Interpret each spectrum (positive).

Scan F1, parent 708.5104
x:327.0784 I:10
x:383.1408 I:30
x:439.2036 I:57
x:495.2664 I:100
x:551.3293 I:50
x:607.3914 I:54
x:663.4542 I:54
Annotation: Precursor loses C2H7N to 663.4542. Formula candidates: C46H66N3O3+, score 0.09. Elutes at 11.5 min.

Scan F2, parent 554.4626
x:83.0862 I:6 ann:C6H11+
x:85.1017 I:15 ann:C6H13+
x:87.0449 I:4 ann:C4H7O2+
x:89.0604 I:100
x:91.0579 I:10
x:97.1017 I:5 ann:C7H13+
x:101.8952 I:3
x:107.0706 I:4
x:111.1174 I:4
x:114.0734 I:4
x:115.1311 I:3
x:130.0868 I:4
x:133.0862 I:64
x:177.1121 I:23
x:205.9128 I:3
x:223.0634 I:8
x:225.0432 I:7
x:241.2368 I:3
x:285.0100 I:6
x:299.0623 I:6
x:299.2946 I:4 ann:C19H39O2+
x:300.0121 I:3
x:327.2017 I:15 ann:C14H31O8+
x:327.7349 I:4
x:343.3204 I:4
x:355.0701 I:13
x:535.0237 I:4
x:537.4372 I:21 ann:C29H61O8+ (NH3 lost)
Annotation: [M+NH4]+ of C29H60O8; a weak lead is CCCCCCCCCCCCCCCOCCOCCOCCOCCOCCOCCOCCO or something close to it. Class: Organooxygen compounds. Elutes at 11.6 min.
Possible structures for C29H60O8 [M+NH4]+ (probability): CCCCCCCCCCCCCCCOCCOCCOCCOCCOCCOCCOCCO: 0.42; other: 0.58

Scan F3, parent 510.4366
x:83.0861 I:4 ann:C6H11+
x:85.1019 I:18 ann:C6H13+
x:89.0603 I:100
x:97.1016 I:6 ann:C7H13+
x:107.0707 I:4 ann:C4H11O3+
x:111.1171 I:4 ann:C8H15+
x:117.0915 I:3
x:130.0867 I:4
x:133.0862 I:63
x:177.1124 I:23
x:195.1231 I:4
x:255.2679 I:4
x:283.1751 I:22 ann:C12H27O7+
x:299.2953 I:6
x:493.4104 I:25 ann:C27H57O7+ (NH3 lost)
Annotation: [M+NH4]+ of C27H56O7; a weak lead is CCCCCCCCCCCCCCCOCCOCCOCCOCCOCCOCCO or something close to it. Elutes at 11.6 min.
Possible structures for C27H56O7 [M+NH4]+ (probability): CCCCCCCCCCCCCCCOCCOCCOCCOCCOCCOCCO: 0.50; other: 0.50

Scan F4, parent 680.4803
x:327.0782 I:10 ann:C18H16O4P+
x:383.1411 I:28 ann:C22H24O4P+
x:439.2038 I:55 ann:C26H32O4P+
x:495.2661 I:100 ann:C30H40O4P+ (C12H27N lost)
x:551.3289 I:49 ann:C34H48O4P+ (C8H19N lost)
x:607.3915 I:45 ann:C38H56O4P+ (C4H11N lost)
x:663.4541 I:33 ann:C42H64O4P+ (NH3 lost)
Annotation: Likely Tris(2,4-di-tert-butylphenyl)phosphate, CC(C)(C)c1ccc(OP(=O)(Oc2ccc(C(C)(C)C)cc2C(C)(C)C)Oc2ccc(C(C)(C)C)cc2C(C)(C)C)c(C(C)(C)C)c1 (C42H63O4P, [M+NH4]+). Class: Organic phosphoric acids and derivatives. Elutes at 11.6 min.
Possible structures for C42H63O4P [M+NH4]+ (probability): Tris(2,4-di-tert-butylphenyl)phosphate, CC(C)(C)c1ccc(OP(=O)(Oc2ccc(C(C)(C)C)cc2C(C)(C)C)Oc2ccc(C(C)(C)C)cc2C(C)(C)C)c(C(C)(C)C)c1: 0.84; other: 0.16

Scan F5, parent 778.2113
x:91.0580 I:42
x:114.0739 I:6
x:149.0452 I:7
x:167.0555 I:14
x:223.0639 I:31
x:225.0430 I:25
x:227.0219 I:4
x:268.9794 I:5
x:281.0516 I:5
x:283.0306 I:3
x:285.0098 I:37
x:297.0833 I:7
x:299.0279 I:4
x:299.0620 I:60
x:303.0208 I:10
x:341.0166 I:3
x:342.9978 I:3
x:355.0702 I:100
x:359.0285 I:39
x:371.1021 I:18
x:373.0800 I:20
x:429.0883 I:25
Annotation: Likely siloxane background ion. Elutes at 11.6 min.

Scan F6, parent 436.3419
x:89.0603 I:12
x:149.0235 I:100 ann:C8H5O3+
x:167.0343 I:17 ann:C8H7O4+
x:195.1222 I:5
x:215.1002 I:5
x:279.1598 I:5 ann:C16H23O4+ (C10H23N lost)
x:419.3757 I:6
Annotation: Ion C26H46NO4+, likely [M+NH4]+ of C26H42O4; structure open. Class: Benzene and substituted derivatives. Elutes at 11.9 min.
Possible structures for C26H42O4 [M+NH4]+ (probability): Dinonyl phthalate, CCCCCCCCCOC(=O)c1ccccc1C(=O)OCCCCCCCCC: 0.10; dinonan-2-yl benzene-1,3-dicarboxylate, CCCCCCCC(C)OC(=O)c1cccc(C(=O)OC(C)CCCCCCC)c1: 0.03; Di(2,6-dimethyl-4-heptyl) phthalate, CC(C)CC(CC(C)C)OC(=O)c1ccccc1C(=O)OC(CC(C)C)CC(C)C: 0.03; other: 0.84

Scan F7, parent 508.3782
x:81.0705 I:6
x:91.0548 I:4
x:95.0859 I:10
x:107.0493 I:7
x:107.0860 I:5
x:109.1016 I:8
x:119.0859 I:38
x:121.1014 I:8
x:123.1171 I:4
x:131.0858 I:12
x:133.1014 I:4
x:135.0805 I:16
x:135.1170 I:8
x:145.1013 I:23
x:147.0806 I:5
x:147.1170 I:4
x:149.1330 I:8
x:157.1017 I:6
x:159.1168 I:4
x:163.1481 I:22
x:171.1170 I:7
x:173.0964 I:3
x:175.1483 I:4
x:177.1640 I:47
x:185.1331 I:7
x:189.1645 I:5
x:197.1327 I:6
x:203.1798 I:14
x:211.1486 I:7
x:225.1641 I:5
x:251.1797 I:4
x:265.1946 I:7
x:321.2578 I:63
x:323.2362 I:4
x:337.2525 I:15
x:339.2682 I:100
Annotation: Formula candidates: C33H50NO3+, score 0.90. If right, neutral C33H49NO3, [M+H]+. If C33H50NO3+: fragments: 339.2682 C24H35O+, 337.2525 C24H33O+, 321.2578 C24H33+, 225.1641 C17H21+, 211.1486 C16H19+, 203.1798 C15H23+, 197.1327 C15H17+, 189.1645 C14H21+, 185.1331 C14H17+, 177.1640 C13H21+, 175.1483 C13H19+, 171.1170 C13H15+, 163.1481 C12H19+, 157.1017 C12H13+, 149.1330 C11H17+, 147.1170 C11H15+, 147.0806 C10H11O+, 145.1013 C11H13+, 135.1170 C10H15+, 135.0805 C9H11O+, 131.0858 C10H11+, 123.1171 C9H15+, 121.1014 C9H13+, 119.0859 C9H11+, 109.1016 C8H13+, 107.0860 C8H11+, 107.0493 C7H7O+, 95.0859 C7H11+, 91.0548 C7H7+, 81.0705 C6H9+. Elutes at 11.9 min.

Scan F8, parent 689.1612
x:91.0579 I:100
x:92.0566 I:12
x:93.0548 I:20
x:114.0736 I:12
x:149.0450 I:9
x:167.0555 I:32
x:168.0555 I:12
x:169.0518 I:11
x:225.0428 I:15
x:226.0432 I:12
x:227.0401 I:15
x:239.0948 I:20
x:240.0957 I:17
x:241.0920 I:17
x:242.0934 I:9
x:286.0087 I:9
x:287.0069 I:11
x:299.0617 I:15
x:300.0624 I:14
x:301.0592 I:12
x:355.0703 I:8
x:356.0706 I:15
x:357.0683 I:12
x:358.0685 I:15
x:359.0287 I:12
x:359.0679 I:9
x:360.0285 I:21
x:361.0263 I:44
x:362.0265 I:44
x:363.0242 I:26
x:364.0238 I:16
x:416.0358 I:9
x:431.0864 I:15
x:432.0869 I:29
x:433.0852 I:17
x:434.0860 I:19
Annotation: Fragments with one fitting formula: 149.0450 C5H9O5+, 93.0548 C3H9O3+. Elutes at 11.9 min.

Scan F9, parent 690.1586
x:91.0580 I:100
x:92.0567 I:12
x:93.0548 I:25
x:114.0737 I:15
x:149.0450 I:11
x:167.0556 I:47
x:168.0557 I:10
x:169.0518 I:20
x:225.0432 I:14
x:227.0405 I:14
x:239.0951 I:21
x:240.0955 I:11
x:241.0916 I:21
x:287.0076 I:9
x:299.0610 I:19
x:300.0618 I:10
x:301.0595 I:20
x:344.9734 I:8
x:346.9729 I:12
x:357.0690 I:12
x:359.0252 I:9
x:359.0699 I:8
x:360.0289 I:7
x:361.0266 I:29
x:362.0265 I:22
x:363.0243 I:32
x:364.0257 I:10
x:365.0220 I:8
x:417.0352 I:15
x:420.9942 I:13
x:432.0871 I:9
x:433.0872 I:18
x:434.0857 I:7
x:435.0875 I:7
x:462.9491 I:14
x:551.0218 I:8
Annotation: Fragments with one fitting formula: 169.0518 C9H5N4+, 168.0557 C10H6N3+, 149.0450 C5H9O5+, 93.0548 C3H9O3+. Elutes at 12.0 min.

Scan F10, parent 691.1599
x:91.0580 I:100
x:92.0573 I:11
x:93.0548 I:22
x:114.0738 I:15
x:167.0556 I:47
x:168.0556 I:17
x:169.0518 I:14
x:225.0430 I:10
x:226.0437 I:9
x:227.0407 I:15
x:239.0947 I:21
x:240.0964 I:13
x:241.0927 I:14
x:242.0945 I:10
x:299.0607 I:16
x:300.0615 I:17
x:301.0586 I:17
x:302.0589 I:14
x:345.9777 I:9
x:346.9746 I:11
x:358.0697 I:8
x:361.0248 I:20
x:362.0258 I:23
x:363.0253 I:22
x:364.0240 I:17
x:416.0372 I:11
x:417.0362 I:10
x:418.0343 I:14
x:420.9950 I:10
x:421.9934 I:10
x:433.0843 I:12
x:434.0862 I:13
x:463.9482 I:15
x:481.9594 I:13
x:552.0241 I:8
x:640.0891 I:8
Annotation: Fragments with one fitting formula: 168.0556 C10H6N3+, 93.0548 C3H9O3+. Elutes at 12.0 min.

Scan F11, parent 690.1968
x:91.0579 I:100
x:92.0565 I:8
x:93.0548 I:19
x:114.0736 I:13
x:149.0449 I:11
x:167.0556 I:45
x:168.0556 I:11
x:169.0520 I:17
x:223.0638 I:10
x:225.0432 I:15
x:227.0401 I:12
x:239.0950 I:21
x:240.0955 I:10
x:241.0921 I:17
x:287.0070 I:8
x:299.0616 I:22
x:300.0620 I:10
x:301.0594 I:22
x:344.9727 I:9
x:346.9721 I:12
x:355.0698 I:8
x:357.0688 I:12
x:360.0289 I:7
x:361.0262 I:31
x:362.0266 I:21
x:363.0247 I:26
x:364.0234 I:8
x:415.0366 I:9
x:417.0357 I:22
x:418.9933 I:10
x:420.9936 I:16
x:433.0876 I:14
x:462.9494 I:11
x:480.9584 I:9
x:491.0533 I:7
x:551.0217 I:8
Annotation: Fragments with one fitting formula: 168.0556 C10H6N3+, 149.0449 C5H9O5+, 93.0548 C3H9O3+. Elutes at 12.0 min.

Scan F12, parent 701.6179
x:81.0703 I:4
x:95.0859 I:4
x:105.0704 I:38 ann:C8H9+
x:117.0703 I:25 ann:C9H9+
x:122.0968 I:4
x:131.0856 I:24 ann:C10H11+
x:143.0854 I:4
x:145.1015 I:11 ann:C11H13+
x:157.1018 I:3
x:173.1324 I:3
x:187.1485 I:4 ann:C14H19+
x:355.3009 I:15 ann:C25H39O+
x:367.3008 I:5 ann:C26H39O+
x:384.3261 I:100 ann:C26H42NO+
x:401.3527 I:56 ann:C26H45N2O+
x:665.5976 I:49
Annotation: [M+H]+ of C44H80N2O4; a weak lead is CCCCCCC(O)CCCCCCCCCCC(=O)NCc1cccc(CNC(=O)CCCCCCCCCCC(O)CCCCCC)c1 or something close to it. Class: Fatty Acyls. Elutes at 12.1 min.
Possible structures for C44H80N2O4 [M+H]+ (probability): CCCCCCC(O)CCCCCCCCCCC(=O)NCc1cccc(CNC(=O)CCCCCCCCCCC(O)CCCCCC)c1: 0.53; other: 0.47

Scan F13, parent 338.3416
x:79.0549 I:8 ann:C6H7+
x:81.0705 I:36 ann:C6H9+
x:83.0862 I:60 ann:C6H11+
x:85.1018 I:15 ann:C6H13+
x:86.0606 I:7 ann:C4H8NO+
x:86.0971 I:4 ann:C5H12N+
x:93.0707 I:11 ann:C7H9+
x:95.0861 I:39 ann:C7H11+
x:97.0655 I:15 ann:C6H9O+
x:97.1017 I:66 ann:C7H13+
x:100.0763 I:20 ann:C5H10NO+
x:107.0858 I:19 ann:C8H11+
x:109.1016 I:27 ann:C8H13+
x:111.0809 I:18 ann:C7H11O+
x:111.1172 I:29 ann:C8H15+
x:114.0919 I:20 ann:C6H12NO+
x:121.1016 I:22 ann:C9H13+
x:123.1170 I:18 ann:C9H15+
x:125.0965 I:12 ann:C8H13O+
x:125.1328 I:9 ann:C9H17+
x:128.1071 I:14 ann:C7H14NO+
x:135.1170 I:27 ann:C10H15+
x:137.1327 I:6 ann:C10H17+
x:139.1120 I:9 ann:C9H15O+ (C13H29N lost)
x:142.1229 I:8 ann:C8H16NO+ (C14H28 lost)
x:149.1329 I:22 ann:C11H17+ (C11H27NO lost)
x:153.1276 I:6 ann:C10H17O+ (C12H27N lost)
x:156.1384 I:7 ann:C9H18NO+ (C13H26 lost)
x:163.1489 I:11 ann:C12H19+ (C10H25NO lost)
x:170.1543 I:4 ann:C10H20NO+ (C12H24 lost)
x:177.1640 I:8 ann:C13H21+ (C9H23NO lost)
x:191.1797 I:5
x:282.2800 I:4 ann:C18H36NO+ (C4H8 lost)
x:303.3051 I:33 ann:C22H39+ (H2O + NH3 lost)
x:321.3151 I:42 ann:C22H41O+ (NH3 lost)
x:338.3421 I:100 ann:C22H44NO+ precursor
Annotation: Ion C22H44NO+, likely [M+H]+ of C22H43NO; structure open. Class: Fatty Acyls. Elutes at 12.5 min.

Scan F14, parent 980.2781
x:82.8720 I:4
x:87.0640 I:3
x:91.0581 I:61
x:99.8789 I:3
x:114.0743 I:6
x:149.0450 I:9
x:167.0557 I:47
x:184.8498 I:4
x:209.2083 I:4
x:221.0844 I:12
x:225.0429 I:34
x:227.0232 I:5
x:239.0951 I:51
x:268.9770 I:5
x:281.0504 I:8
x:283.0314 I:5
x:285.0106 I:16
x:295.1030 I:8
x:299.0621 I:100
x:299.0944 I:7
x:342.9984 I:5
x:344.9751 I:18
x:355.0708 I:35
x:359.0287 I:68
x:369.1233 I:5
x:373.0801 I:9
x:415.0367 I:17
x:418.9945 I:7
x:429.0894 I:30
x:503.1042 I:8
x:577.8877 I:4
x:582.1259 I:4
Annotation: Likely siloxane background ion. Elutes at 12.5 min.

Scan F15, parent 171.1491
x:83.0863 I:12 ann:C6H11+ (C3H8N2O lost)
x:89.0716 I:67 ann:C3H9N2O+ (C6H10 lost)
x:171.1494 I:100 ann:C9H19N2O+ precursor
Annotation: Ion C9H19N2O+, likely [M+H]+ of C9H18N2O; structure open. Elutes at 12.5 min.
Possible structures for C9H18N2O [M+H]+ (probability): 2-amino-N-cyclohexylpropanamide, CC(N)C(=O)NC1CCCCC1: 0.04; 2-(methylamino)-N-(1-methylcyclopentyl)acetamide, CNCC(=O)NC1(C)CCCC1: 0.04; 1-Cyclohexyl-3-ethylurea, CCNC(=O)NC1CCCCC1: 0.04; other: 0.88

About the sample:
Source given for the study: environmental samples
Mass spectrometer: Q Exactive
Study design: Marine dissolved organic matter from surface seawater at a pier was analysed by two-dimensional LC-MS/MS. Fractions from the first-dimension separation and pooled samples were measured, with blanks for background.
Material: seawater dissolved organic matter
Method: acidic mobile phase
Setting: surface seawater, pier
Dataset: 2D-DOM I
